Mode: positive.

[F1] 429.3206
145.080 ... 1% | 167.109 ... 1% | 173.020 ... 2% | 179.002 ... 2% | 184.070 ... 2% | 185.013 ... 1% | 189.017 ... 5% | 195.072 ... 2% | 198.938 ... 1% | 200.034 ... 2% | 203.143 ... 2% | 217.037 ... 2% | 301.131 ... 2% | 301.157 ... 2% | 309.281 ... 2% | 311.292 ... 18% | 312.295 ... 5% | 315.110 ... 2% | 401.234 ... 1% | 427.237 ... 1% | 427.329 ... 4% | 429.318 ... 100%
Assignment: Best ion formula, uncertain: C24H45O6+. It comes off at 11.4 min.

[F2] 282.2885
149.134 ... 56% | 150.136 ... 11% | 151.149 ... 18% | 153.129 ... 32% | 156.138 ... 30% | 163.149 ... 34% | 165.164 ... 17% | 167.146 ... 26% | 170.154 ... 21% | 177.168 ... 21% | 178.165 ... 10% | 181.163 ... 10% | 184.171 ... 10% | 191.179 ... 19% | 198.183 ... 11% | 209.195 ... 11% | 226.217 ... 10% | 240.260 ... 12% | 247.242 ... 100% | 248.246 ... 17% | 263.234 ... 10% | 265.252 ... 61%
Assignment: No confident formula. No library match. It comes off at 11.6 min.

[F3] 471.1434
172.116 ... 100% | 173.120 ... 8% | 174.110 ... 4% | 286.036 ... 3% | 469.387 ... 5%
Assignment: Candidate ion formulas, none certain: C24H22F3N4OS+ (87% of fragment height). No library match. It comes off at 13.2 min.

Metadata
Species: Pseudomonas psychrophila
Study design: Pseudomonas psychrophila JB418 was grown on 10% cheese curd agar and extracted with acetonitrile for LC-MS/MS. Individual biological replicates, a pooled replicate, medium controls and solvent blanks were analysed.
Run details: extract: acetonitrile; strain: JB418; medium: 10% cheese curd agar; method: Bruker compact qTOF, 90% methanol
Study: 20200311 Pseudomonas psychrophila sp JB418 MS2
Repository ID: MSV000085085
